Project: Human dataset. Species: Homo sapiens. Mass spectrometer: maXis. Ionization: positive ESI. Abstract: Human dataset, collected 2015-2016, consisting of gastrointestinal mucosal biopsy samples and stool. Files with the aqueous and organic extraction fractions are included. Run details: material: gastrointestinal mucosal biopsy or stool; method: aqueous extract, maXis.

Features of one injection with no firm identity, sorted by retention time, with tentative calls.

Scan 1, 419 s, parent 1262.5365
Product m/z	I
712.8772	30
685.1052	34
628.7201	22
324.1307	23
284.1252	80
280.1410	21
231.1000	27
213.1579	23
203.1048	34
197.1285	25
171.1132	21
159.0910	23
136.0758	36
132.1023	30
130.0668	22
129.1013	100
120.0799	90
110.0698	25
Low-mass fragments fit 132.1023 C6H14NO2+.

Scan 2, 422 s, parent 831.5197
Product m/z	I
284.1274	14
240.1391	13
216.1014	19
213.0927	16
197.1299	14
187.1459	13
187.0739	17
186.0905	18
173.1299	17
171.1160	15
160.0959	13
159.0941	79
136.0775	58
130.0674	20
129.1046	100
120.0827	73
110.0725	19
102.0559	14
Low-mass fragments fit 102.0559 C4H8NO2+.

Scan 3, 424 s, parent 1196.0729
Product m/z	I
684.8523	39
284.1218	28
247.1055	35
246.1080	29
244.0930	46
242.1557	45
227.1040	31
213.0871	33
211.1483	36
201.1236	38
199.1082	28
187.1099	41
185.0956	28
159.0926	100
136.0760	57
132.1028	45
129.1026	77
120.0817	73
Low-mass fragments fit 136.0760 C8H10NO+, 132.1028 C6H14NO2+, 129.1026 C6H13N2O+. Commonly read as 136.0760 (tyrosine immonium), though other structures fit.

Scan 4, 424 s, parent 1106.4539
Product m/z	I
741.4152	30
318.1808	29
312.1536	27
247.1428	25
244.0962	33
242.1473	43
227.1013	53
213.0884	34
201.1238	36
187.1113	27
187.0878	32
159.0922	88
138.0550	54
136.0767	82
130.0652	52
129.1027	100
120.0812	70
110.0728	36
Low-mass fragments fit 130.0652 C9H8N+, 129.1027 C6H13N2O+, 120.0812 C8H10N+. Commonly read as 130.0652 (indole methylene), 120.0812 (phenylalanine immonium), though other structures fit.

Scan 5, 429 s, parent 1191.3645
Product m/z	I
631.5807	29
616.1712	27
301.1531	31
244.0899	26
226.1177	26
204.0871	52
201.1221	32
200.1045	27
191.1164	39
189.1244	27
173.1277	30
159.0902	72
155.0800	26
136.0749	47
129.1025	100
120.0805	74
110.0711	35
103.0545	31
Low-mass fragments fit 120.0805 C8H10N+, 103.0545 C8H7+. Commonly read as 120.0805 (phenylalanine immonium), though other structures fit.

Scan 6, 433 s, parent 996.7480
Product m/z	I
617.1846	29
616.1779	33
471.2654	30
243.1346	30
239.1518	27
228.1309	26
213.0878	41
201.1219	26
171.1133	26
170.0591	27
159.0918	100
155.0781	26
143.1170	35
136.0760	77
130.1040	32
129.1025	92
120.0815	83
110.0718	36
Low-mass fragments fit 136.0760 C8H10NO+, 120.0815 C8H10N+. Commonly read as 136.0760 (tyrosine immonium), 120.0815 (phenylalanine immonium), though other structures fit.

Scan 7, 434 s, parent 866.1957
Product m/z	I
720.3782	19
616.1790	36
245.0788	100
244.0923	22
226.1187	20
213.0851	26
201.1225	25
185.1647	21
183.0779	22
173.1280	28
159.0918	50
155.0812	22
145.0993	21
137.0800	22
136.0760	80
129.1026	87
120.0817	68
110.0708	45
Low-mass fragments fit 136.0760 C8H10NO+, 129.1026 C6H13N2O+. Commonly read as 136.0760 (tyrosine immonium), though other structures fit.

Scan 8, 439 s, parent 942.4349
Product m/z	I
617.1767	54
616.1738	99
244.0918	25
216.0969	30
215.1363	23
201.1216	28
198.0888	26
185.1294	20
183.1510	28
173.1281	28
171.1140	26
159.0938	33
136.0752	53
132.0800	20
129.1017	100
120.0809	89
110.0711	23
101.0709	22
Low-mass fragments fit 120.0809 C8H10N+, 101.0709 C4H9N2O+. Commonly read as 120.0809 (phenylalanine immonium), though other structures fit.
